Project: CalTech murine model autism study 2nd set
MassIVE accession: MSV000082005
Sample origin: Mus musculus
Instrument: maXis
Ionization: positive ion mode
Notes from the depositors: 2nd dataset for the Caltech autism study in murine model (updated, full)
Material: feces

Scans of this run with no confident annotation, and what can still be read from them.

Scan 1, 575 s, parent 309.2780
(309.2781 0.651) C20H37O2+ (precursor)
(263.2365 1.000) C18H31O+ loss of C2H6O
(245.2297 0.409)
(189.1691 0.333)
(179.1785 0.409) C13H23+ loss of C7H14O2
(119.0855 0.280) C9H11+ loss of C11H26O2
(109.1027 0.515)
(97.1012 0.269) C7H13+
(95.0850 0.386) C7H11+
(81.0704 0.705) C6H9+
Call: C20H37O2+; most likely C20H36O2 as [M+H]+. No structure assigned. Likely class: Fatty Acyls. A better scan would help confirm this.

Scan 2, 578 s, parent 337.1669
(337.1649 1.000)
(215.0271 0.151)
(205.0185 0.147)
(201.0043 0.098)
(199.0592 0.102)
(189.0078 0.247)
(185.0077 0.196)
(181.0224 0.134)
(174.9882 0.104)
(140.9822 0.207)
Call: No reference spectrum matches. Formula: undetermined.

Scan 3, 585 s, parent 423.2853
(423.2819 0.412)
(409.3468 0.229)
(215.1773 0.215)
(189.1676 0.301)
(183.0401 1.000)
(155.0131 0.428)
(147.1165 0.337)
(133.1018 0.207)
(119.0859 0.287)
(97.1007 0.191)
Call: Best ion formula, uncertain: C21H44O6P+. A better scan would help confirm this.

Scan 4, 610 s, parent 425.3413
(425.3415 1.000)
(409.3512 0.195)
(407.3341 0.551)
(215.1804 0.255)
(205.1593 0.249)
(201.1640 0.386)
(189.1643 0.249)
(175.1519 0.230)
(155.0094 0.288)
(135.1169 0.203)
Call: Best ion formula, uncertain: C29H45O2+.

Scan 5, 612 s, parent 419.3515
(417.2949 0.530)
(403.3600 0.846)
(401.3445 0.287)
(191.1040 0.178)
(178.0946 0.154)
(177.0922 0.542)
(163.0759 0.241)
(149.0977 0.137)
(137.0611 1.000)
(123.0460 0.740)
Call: Ion formula C27H47O3+; adduct and structure open. A better scan would help confirm this.

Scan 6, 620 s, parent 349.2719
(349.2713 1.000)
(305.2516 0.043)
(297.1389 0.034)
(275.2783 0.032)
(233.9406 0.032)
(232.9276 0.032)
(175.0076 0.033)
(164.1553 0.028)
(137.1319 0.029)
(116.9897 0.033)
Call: Best ion formula, uncertain: C20H38NaO3+. This ion alone may not settle the call.

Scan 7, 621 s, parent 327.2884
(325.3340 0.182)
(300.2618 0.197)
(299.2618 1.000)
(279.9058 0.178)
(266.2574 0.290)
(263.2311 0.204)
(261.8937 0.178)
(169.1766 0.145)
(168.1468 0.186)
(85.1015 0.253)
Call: Best ion formula, uncertain: C20H39O3+. This ion alone may not settle the call. Some main peaks are unassigned, so the spectrum may be mixed.

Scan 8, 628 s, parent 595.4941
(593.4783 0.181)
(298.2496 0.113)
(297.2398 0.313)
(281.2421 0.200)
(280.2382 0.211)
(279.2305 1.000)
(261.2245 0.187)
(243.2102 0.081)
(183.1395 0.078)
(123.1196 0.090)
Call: Best ion formula, uncertain: C36H67O6+. A better scan would help confirm this.

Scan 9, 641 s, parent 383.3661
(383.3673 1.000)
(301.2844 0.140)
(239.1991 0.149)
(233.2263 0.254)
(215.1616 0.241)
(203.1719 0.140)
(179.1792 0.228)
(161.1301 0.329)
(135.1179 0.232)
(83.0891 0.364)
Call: Best ion formula, uncertain: C28H47+. A better scan would help confirm this.

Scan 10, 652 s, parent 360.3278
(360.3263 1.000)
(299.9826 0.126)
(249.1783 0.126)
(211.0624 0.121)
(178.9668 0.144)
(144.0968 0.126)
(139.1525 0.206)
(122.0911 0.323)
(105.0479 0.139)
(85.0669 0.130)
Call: Best ion formula, uncertain: C24H42NO+. A better scan would help confirm this. Some main peaks are unassigned, so the spectrum may be mixed.

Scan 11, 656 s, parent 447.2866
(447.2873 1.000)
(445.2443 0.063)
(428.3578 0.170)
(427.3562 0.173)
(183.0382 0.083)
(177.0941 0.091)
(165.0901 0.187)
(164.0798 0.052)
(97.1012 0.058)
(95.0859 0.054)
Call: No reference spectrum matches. Formula: undetermined. Fragments with one fitting formula: 97.1012 C7H13+, 95.0859 C7H11+.

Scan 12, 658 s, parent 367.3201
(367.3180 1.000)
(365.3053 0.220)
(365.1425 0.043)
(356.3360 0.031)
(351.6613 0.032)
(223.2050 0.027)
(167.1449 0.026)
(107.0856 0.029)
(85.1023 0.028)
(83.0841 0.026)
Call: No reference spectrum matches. Candidate ion formulas, none certain: C23H43O3+ 0.13. Fragments with one fitting formula: 107.0856 C8H11+.

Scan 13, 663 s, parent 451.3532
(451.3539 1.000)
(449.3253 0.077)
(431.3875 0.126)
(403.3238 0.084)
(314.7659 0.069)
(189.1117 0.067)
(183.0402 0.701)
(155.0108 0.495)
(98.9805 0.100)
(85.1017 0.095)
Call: Ion formula C29H48NaO2+; adduct and structure open. This ion alone may not settle the call.

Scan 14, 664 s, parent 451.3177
(449.3512 0.096)
(431.3970 0.082)
(403.3221 0.077)
(341.2441 0.104) C16H38O5P+ loss of C7H10O
(184.0378 0.093)
(183.0413 1.000) C5H12O5P+
(155.0103 0.459) C3H8O5P+
(127.0154 0.162) C2H8O4P+
(111.1198 0.085)
(98.9837 0.237) H4O4P+
Call: Best ion formula, uncertain: C23H48O6P+.

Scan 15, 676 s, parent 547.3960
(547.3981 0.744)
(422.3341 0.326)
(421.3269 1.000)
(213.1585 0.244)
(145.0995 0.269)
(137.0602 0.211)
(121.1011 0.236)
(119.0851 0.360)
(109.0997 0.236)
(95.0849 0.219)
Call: Best ion formula, uncertain: C31H56NaO6+.

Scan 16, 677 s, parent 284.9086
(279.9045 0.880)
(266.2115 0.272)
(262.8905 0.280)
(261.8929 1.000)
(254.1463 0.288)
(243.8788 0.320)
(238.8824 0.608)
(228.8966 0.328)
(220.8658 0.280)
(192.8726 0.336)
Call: Likely inorganic or metal-containing ion.

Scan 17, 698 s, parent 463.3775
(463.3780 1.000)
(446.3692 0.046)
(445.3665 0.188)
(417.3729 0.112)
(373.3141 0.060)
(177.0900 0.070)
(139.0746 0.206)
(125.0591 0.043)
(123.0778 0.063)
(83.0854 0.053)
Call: Ion formula C29H51O4+; adduct and structure open.

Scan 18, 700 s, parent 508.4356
(508.4413 0.113) C31H58NO4+ (precursor)
(505.3559 0.133)
(464.3748 0.226) C28H50NO4+ loss of C3H8
(463.3784 1.000) C29H51O4+ loss of C2H7N
(445.3772 0.098)
(175.9840 0.120)
(157.9726 0.103)
(139.0756 0.203) C8H11O2+
(135.1196 0.125)
(127.0742 0.135)
Call: Best ion formula, uncertain: C31H58NO4+.

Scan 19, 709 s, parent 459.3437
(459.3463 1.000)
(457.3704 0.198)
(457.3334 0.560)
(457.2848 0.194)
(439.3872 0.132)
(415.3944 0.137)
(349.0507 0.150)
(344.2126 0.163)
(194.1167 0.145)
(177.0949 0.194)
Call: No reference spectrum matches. Formula: undetermined.

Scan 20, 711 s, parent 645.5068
(645.5059 1.000) C38H70NaO6+ (precursor)
(643.4896 0.078)
(642.4510 0.059)
(507.4359 0.040)
(348.2577 0.104)
(347.2578 0.640) C22H35O3+
(322.2475 0.040)
(321.2402 0.266) C18H34NaO3+
(173.0813 0.033) C8H13O4+
(87.0440 0.046) C4H7O2+
Call: Best ion formula, uncertain: C38H70NaO6+.
Ranked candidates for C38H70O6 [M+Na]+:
- CCCCCCCCC1OC1CCCCCCCC(=O)OCCOC(=O)CCCCCCCC1OC1CCCCCCCC (0.16)
- CCCCCCC(O)CC=CCCCCCCCC(=O)OCCOC(=O)CCCCCCCC=CCC(O)CCCCCC (0.14)
- other (0.70)

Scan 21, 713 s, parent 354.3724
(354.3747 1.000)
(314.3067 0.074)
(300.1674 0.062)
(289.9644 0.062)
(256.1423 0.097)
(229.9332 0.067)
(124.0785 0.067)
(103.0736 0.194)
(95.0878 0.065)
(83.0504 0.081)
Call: Best ion formula, uncertain: C23H48NO+. A better scan would help confirm this.

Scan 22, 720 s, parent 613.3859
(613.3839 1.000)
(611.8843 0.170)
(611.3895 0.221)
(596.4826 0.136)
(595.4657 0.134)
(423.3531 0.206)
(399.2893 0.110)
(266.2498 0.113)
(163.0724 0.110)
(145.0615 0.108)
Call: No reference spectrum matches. Formula: undetermined.

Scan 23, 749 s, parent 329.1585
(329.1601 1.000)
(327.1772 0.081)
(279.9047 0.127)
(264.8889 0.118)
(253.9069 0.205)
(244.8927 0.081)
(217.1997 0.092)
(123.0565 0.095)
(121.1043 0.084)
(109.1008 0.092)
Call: Best ion formula, uncertain: C16H25O7+. The call may need more than this one scan.

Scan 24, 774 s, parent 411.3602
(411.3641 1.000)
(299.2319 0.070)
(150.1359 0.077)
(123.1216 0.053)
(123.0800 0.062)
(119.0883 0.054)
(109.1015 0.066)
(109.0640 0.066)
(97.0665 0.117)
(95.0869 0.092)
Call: Best ion formula, uncertain: C29H47O+. A better scan would help confirm this.

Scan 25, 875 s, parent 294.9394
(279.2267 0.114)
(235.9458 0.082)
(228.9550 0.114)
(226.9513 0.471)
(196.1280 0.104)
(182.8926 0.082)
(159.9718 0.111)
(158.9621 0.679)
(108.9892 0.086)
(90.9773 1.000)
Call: Likely inorganic or metal-containing ion.

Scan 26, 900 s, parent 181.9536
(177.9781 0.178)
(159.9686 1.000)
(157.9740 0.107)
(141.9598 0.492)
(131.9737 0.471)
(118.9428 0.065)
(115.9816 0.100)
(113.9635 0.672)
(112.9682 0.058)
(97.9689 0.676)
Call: Likely inorganic or metal-containing ion.

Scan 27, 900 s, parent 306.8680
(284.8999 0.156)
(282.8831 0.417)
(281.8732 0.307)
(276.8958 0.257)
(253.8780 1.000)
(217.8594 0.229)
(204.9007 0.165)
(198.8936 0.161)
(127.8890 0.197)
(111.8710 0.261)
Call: Likely inorganic or metal-containing ion.
